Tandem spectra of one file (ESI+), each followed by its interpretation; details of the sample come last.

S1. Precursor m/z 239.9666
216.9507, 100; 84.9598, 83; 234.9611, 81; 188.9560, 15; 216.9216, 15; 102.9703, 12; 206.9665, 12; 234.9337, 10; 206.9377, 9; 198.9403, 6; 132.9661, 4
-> Reads as inorganic or metal-containing ion.

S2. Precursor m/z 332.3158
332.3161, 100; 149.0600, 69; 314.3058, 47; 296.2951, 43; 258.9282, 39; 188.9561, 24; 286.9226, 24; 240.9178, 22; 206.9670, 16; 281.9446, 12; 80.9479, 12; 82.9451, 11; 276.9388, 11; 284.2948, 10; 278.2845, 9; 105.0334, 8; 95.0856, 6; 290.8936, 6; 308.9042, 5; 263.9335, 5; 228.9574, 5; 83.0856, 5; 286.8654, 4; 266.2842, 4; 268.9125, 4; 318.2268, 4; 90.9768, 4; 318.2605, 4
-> C19H42NO3+; most likely C19H41NO3 as [M+H]+. No structure assigned.

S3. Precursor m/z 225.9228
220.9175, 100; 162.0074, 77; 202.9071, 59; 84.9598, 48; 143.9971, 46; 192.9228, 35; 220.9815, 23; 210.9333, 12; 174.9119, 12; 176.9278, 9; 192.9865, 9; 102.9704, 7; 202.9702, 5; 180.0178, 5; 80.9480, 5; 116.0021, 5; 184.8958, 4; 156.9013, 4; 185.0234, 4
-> Reads as inorganic or metal-containing ion.

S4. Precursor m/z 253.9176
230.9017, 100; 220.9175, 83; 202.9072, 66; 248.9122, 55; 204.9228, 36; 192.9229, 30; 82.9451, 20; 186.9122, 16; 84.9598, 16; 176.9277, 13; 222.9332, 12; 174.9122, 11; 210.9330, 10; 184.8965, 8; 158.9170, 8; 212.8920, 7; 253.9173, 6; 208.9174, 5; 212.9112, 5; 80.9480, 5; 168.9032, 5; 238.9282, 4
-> Reads as inorganic or metal-containing ion.

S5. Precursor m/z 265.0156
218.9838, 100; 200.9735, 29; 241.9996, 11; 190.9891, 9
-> Reads as metal adduct ion.

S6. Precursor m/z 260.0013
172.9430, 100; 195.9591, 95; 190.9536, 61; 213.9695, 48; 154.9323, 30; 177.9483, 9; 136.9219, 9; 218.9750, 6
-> Reads as inorganic or metal-containing ion.

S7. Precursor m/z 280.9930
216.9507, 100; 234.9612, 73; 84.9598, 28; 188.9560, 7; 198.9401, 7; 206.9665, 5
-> Reads as inorganic or metal-containing ion.

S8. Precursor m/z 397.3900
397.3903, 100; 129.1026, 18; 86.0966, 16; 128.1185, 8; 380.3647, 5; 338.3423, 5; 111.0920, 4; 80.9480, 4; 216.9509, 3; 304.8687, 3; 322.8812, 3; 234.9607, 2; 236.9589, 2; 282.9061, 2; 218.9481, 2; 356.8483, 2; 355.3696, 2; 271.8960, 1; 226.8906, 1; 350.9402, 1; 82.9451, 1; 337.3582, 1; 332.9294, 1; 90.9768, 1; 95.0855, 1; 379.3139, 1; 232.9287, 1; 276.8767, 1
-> Precursor loses NH3 to 380.3647. Candidate ion formulas, none certain: C23H49N4O+ 0.90. If right, neutral C23H48N4O, [M+H]+. If C23H49N4O+: main product ions: 380.3647 C23H46N3O+, 355.3696 C22H47N2O+, 338.3423 C22H44NO+, 337.3582 C22H45N2+, 129.1026 C6H13N2O+, 128.1185 C6H14N3+, 111.0920 C6H11N2+, 95.0855 C7H11+, 86.0966 C5H12N+.

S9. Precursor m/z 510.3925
104.1071, 100 = C5H14NO+; 510.3927, 22 = C26H57NO6P+ (precursor); 184.0737, 13 = C5H15NO4P+; 86.0966, 9 = C5H12N+; 125.0002, 5 = C2H6O4P+
-> Likely the lipid LPC O-18:0 (C26H56NO6P, [M+H]+).

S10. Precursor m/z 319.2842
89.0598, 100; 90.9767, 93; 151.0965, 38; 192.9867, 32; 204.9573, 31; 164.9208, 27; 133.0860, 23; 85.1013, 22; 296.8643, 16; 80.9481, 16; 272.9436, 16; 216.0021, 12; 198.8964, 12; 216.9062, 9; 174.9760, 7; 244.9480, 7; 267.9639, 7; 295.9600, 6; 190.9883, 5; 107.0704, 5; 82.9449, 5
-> Tentatively Triethylene Glycol Monododecyl Ether, CCCCCCCCCCCCOCCOCCOCCO or a related isomer (C18H38O4, [M+H]+). Much of the strong signal is not assigned to this ion.

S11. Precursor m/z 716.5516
89.0598, 100 = C4H9O2+; 133.0861, 53 = C6H13O3+; 85.1013, 37 = C6H13+; 87.0441, 24 = C4H7O2+; 184.0737, 24 = C9H12O4+•; 177.1120, 16 = C8H17O4+; 117.0912, 16 = C6H13O2+; 716.5554, 6 = C36H78NO12+ (precursor); 99.1172, 6 = C7H15+; 131.0705, 5 = C6H11O3+; 113.1326, 5 = C8H17+; 175.0959, 5 = C8H15O4+
-> C36H78NO12+; most likely C36H74O12 as [M+NH4]+. No structure assigned.
Candidates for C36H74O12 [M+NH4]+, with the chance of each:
  CCCCCCCCCCOCC(C)OCC(C)OCC(C)OCC(C)OCCOCCOCCOCCOCCOCCOCCO (in silico) (18%)
  not listed (82%)

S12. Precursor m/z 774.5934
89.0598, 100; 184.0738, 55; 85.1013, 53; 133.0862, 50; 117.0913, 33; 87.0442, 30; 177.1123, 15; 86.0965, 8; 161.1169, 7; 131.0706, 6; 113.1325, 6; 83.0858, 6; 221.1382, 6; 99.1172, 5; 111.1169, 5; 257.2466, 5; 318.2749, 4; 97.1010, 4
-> By mass alone: 133.0862 C6H13O3+, 131.0706 C6H11O3+, 117.0913 C6H13O2+, 113.1325 C8H17+, 111.1169 C8H15+, 99.1172 C7H15+, 89.0598 C4H9O2+, 87.0442 C4H7O2+, 86.0965 C5H12N+, 85.1013 C6H13+, 83.0858 C6H11+. Possible markers: 133.0862 (polyethylene glycol unit), 89.0598 (polyethylene glycol unit).

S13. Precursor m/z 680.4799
495.2661, 100 = C30H40O4P+; 607.3911, 59 = C38H56O4P+ loss of C4H11N; 439.2034, 57 = C26H32O4P+; 551.3295, 54 = C34H48O4P+; 383.1408, 35 = C22H24O4P+; 663.4537, 33 = C42H64O4P+ loss of NH3; 327.0779, 15 = C18H16O4P+
-> [M+NH4]+ of C42H63O4P; best candidate, uncertain: Tris(2,4-di-tert-butylphenyl)phosphate, CC(C)(C)c1ccc(OP(=O)(Oc2ccc(C(C)(C)C)cc2C(C)(C)C)Oc2ccc(C(C)(C)C)cc2C(C)(C)C)c(C(C)(C)C)c1. Class: Organic phosphoric acids and derivatives.
Candidates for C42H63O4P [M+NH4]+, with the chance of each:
  Tris(2,4-di-tert-butylphenyl)phosphate, CC(C)(C)c1ccc(OP(=O)(Oc2ccc(C(C)(C)C)cc2C(C)(C)C)Oc2ccc(C(C)(C)C)cc2C(C)(C)C)c(C(C)(C)C)c1 (56%)
  not listed (44%)

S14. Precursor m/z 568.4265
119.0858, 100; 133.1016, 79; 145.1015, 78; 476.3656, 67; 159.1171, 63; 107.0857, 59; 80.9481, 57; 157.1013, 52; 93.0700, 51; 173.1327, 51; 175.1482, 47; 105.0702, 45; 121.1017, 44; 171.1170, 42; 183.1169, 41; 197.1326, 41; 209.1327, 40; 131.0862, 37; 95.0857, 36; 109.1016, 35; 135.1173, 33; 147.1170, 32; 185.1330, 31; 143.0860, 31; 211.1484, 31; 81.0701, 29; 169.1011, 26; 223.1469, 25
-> By mass alone: 173.1327 C13H17+, 171.1170 C13H15+, 169.1011 C13H13+, 159.1171 C12H15+, 157.1013 C12H13+, 147.1170 C11H15+, 145.1015 C11H13+, 143.0860 C11H11+, 135.1173 C10H15+, 133.1016 C10H13+, 131.0862 C10H11+, 121.1017 C9H13+, 119.0858 C9H11+, 109.1016 C8H13+, 107.0857 C8H11+, 105.0702 C8H9+, 95.0857 C7H11+, 93.0700 C7H9+, 81.0701 C6H9+. Candidate ion formulas, none certain: C38H54N3O+ 0.36.

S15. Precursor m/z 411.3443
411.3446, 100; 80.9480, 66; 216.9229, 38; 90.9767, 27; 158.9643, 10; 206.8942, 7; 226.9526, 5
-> Ion formula probably C23H48NaO4+. This ion alone may not settle the call. Much of the strong signal is not assigned to this ion.

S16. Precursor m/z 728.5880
89.0598, 100; 133.0863, 53; 85.1012, 16 = C6H13+; 177.1123, 16; 87.0442, 10 = C4H7O2+; 97.1012, 9 = C7H13+; 117.0912, 7 = C6H13O2+; 80.9481, 6; 83.0856, 5 = C6H11+; 341.3417, 4 = C22H45O2+
-> Tentatively CCCCCCCCCCCCCCCCCCOCCOCCOCCOCCOCCOCCOCCOCCOCCOCCO or a related isomer (C38H78O11, [M+NH4]+). Class: Organooxygen compounds.
Candidates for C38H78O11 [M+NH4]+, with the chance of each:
  CCCCCCCCCCCCCCCCCCOCCOCCOCCOCCOCCOCCOCCOCCOCCOCCO (53%)
  not listed (47%)

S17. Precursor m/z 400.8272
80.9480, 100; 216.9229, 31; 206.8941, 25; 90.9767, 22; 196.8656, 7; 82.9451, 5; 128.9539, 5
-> Reads as inorganic or metal-containing ion.

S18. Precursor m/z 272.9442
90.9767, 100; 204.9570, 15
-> Reads as inorganic or metal-containing ion. This scan alone may not settle the call.

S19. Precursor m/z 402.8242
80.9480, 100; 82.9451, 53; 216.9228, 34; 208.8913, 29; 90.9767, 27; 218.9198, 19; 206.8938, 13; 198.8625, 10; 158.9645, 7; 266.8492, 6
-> Reads as inorganic or metal-containing ion.

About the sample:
MS platform: Q Exactive
Preparation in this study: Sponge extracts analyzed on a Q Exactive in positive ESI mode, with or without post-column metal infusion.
Material: sponge extract
Method: positive mode, V/Ca/Mg infusion
Project: 06102022 QE pos-mode
Tags: sponge, metal, halogen
